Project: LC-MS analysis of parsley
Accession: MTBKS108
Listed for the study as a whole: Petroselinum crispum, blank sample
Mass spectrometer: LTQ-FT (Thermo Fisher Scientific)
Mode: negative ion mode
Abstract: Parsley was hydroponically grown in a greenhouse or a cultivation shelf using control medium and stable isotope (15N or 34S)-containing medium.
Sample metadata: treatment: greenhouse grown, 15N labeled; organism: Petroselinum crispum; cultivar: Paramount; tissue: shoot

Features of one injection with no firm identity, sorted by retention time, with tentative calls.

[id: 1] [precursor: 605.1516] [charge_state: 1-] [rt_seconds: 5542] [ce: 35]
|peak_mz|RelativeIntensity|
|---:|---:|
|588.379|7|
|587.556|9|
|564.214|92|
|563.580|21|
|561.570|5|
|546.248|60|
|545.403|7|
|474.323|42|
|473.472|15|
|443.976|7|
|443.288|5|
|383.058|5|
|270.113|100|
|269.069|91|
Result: Tentative composition C28H29O15-. This scan alone may not settle the call. Much of the strong signal is not assigned to this ion.

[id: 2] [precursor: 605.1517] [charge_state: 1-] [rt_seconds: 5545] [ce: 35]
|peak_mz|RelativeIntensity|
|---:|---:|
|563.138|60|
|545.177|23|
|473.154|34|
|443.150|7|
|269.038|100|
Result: Tentative composition C28H29O15-. This scan alone may not settle the call.

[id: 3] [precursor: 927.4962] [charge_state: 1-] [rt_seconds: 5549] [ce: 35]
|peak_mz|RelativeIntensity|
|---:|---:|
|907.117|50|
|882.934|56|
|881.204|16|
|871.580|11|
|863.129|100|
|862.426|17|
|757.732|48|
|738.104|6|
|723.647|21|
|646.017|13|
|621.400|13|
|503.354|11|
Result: Tentative composition C47H75O18-. Much of the strong signal is not assigned to this ion.

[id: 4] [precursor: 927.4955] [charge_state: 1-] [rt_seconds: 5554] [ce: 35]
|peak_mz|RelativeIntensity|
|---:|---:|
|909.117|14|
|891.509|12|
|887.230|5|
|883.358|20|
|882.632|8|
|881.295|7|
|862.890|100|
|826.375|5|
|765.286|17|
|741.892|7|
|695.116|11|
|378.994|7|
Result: Tentative composition C47H75O18-. This scan alone may not settle the call. Much of the strong signal is not assigned to this ion.

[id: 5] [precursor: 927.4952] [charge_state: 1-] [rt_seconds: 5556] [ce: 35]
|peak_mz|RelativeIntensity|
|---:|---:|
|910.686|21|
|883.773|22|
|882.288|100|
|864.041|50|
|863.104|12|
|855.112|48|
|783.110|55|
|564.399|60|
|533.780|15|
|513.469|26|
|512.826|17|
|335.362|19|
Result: Tentative composition C47H75O18-. This scan alone may not settle the call. Much of the strong signal is not assigned to this ion.

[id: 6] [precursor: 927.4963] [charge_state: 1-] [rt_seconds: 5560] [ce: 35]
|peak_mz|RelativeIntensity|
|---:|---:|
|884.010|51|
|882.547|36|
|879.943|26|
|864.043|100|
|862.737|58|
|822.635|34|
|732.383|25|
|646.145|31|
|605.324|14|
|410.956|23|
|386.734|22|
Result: Tentative composition C47H75O18-. This scan alone may not settle the call. Much of the strong signal is not assigned to this ion.

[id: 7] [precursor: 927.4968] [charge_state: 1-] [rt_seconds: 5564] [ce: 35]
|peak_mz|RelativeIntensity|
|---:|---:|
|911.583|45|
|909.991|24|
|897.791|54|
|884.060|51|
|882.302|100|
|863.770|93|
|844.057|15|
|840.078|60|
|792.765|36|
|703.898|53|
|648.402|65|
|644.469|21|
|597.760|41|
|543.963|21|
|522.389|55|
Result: Tentative composition C47H75O18-. This scan alone may not settle the call. Much of the strong signal is not assigned to this ion.

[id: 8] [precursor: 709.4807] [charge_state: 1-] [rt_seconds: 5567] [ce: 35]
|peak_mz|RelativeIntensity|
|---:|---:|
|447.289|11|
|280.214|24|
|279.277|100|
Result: Tentative composition C40H70O8P-. This scan alone may not settle the call. Much of the strong signal is not assigned to this ion.

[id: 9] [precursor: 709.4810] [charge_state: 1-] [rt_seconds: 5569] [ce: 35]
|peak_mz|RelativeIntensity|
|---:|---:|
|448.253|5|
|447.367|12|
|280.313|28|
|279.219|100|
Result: [M-H]- of C40H71O8P; probably CCCCCC=CCC=CCCCCCCCC(=O)OCC(COP(=O)(O)OC)OC(=O)CCCCCCCC=CCC=CCCCCC or a near isomer. This scan alone may not settle the call.
Annotated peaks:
- 279.219 C14H31O5-

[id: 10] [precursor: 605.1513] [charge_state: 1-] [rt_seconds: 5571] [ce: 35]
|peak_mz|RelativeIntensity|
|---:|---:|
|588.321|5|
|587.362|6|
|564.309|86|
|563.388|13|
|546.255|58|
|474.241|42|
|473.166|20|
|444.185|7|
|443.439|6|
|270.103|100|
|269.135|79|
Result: Tentative composition C28H29O15-. This scan alone may not settle the call. Much of the strong signal is not assigned to this ion.

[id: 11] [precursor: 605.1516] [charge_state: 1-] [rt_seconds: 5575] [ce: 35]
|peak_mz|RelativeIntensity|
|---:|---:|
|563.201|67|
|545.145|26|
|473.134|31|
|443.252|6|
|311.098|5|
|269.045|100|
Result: Tentative composition C28H29O15-. This scan alone may not settle the call.

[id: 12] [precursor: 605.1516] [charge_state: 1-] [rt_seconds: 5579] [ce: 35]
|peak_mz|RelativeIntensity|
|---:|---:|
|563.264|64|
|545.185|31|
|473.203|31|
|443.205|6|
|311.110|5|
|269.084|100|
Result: Tentative composition C28H29O15-. This scan alone may not settle the call. Much of the strong signal is not assigned to this ion.

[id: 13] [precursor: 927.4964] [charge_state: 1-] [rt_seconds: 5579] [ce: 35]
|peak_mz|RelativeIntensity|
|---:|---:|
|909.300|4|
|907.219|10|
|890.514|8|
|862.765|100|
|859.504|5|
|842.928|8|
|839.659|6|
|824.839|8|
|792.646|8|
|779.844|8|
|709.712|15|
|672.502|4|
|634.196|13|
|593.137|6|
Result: Tentative composition C47H75O18-. This scan alone may not settle the call. Much of the strong signal is not assigned to this ion.

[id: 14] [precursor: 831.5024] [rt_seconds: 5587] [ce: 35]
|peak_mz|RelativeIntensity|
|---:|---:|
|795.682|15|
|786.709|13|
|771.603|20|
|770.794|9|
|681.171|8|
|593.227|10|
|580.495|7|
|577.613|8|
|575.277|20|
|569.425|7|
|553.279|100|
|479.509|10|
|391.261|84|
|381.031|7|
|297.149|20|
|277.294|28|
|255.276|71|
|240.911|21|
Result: Tentatively the lipid PI 34:3 (C43H77O13P, [M-H]-).
Annotated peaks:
- 297.149 C19H21O3-
- 391.261 C20H40O5P-
- 553.279 C25H46O11P-
- 569.425 C29H61O10-

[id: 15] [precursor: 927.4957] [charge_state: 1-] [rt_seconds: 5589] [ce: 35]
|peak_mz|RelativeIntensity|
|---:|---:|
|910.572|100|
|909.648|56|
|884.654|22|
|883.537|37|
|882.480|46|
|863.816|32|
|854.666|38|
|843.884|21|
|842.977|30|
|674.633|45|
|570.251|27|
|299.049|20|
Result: Tentative composition C47H75O18-. This scan alone may not settle the call. Much of the strong signal is not assigned to this ion.

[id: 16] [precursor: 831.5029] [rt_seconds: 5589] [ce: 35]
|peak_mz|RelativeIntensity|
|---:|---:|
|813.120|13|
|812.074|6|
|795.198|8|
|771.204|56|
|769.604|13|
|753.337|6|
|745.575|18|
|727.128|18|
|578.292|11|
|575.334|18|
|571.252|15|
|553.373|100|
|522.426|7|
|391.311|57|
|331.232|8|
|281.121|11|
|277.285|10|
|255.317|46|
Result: Tentative composition C43H76O13P-. This scan alone may not settle the call.

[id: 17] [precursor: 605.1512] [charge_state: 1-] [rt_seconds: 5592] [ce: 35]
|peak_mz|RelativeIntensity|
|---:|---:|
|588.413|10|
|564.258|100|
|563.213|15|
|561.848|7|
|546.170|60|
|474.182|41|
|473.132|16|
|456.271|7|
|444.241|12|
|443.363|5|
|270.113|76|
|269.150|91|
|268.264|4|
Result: Tentative composition C28H29O15-. This scan alone may not settle the call. Much of the strong signal is not assigned to this ion.

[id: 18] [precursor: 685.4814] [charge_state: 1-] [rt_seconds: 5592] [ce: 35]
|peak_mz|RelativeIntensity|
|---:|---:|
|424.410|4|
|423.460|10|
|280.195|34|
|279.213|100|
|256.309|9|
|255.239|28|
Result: [M-H]- of C38H71O8P; a weak lead is CCCCCC=CCC=CCCCCCCCC(=O)OC(COC(=O)CCCCCCCCCCCCCCC)COP(=O)(O)OC or something close to it. This scan alone may not settle the call.
Annotated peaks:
- 279.213 C21H27-

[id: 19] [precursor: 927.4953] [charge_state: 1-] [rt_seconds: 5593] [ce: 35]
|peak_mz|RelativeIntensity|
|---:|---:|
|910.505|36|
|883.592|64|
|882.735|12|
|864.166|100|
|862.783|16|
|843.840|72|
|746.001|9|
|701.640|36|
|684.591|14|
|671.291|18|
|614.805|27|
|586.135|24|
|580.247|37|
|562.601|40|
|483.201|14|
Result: Tentative composition C47H75O18-. Much of the strong signal is not assigned to this ion.

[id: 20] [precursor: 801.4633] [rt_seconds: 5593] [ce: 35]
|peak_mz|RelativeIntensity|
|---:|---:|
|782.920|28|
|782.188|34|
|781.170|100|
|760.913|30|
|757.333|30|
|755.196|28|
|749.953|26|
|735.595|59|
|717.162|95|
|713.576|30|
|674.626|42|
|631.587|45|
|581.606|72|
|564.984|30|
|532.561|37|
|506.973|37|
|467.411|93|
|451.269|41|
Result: Tentative composition C41H69O15-. This scan alone may not settle the call. Much of the strong signal is not assigned to this ion.

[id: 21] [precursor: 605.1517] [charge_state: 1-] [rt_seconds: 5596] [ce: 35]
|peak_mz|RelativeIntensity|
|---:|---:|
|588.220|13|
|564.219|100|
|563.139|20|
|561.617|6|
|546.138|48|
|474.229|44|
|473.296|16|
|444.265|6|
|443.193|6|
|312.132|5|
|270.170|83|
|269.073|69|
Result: Tentative composition C28H29O15-. This scan alone may not settle the call. Much of the strong signal is not assigned to this ion.

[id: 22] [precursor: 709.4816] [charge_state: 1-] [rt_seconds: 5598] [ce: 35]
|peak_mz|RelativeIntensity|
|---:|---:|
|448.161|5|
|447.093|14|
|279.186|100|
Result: Tentative composition C40H70O8P-. This scan alone may not settle the call.

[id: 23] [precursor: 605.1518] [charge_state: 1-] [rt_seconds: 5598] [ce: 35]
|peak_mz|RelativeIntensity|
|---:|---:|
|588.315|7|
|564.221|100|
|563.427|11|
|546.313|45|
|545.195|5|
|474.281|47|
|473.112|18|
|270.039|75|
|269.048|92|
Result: Tentative composition C28H29O15-. Much of the strong signal is not assigned to this ion.

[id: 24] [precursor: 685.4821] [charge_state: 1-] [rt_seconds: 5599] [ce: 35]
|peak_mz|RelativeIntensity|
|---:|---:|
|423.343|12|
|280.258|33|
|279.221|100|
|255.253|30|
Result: Tentative composition C38H70O8P-. This scan alone may not settle the call. Much of the strong signal is not assigned to this ion.

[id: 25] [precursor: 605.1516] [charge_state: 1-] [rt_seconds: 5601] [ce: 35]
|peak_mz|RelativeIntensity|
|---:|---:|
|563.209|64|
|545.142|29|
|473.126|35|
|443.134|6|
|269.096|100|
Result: The ion is C28H29O15-. This scan alone may not settle the call.
